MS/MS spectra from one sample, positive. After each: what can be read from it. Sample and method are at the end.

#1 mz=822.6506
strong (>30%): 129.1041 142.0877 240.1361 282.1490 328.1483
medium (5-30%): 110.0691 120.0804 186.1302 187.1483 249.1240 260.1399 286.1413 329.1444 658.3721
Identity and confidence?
By mass alone: 129.1041 C6H13N2O+. Elutes at 4.6 min.

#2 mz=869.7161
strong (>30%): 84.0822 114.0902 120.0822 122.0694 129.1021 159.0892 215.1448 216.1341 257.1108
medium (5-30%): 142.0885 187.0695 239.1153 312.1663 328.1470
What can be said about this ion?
By mass alone: 84.0822 C5H10N+. Often a marker: 84.0822 (lysine or pipecolate immonium); isomers are possible. Elutes at 4.7 min.

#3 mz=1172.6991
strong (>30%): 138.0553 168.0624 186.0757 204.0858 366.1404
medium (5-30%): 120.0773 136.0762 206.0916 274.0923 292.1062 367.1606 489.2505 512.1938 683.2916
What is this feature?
Unassigned. Elutes at 4.9 min.

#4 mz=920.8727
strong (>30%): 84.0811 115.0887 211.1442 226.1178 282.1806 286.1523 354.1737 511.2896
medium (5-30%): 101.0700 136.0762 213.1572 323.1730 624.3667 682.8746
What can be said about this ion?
By mass alone: 101.0700 C4H9N2O+, 84.0811 C5H10N+. Often a marker: 84.0811 (lysine or pipecolate immonium); isomers are possible. Elutes at 5.1 min.

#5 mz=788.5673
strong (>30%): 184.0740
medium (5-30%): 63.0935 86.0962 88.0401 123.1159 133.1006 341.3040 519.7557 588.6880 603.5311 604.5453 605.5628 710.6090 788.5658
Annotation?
By mass alone: 88.0401 C3H6NO2+, 86.0962 C5H12N+. Elutes at 8.3 min.

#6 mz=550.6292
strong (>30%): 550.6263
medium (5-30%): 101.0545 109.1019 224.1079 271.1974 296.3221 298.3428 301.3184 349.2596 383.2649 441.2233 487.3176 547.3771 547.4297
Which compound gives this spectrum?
Ion formula probably C38H80N+. Elutes at 12.2 min.

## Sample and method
Acquired on: maXis
Study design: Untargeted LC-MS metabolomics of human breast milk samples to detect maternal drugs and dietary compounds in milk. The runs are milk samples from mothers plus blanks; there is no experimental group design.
Run type: blank
Method: RPLC positive mode, maXis impact HD
Title: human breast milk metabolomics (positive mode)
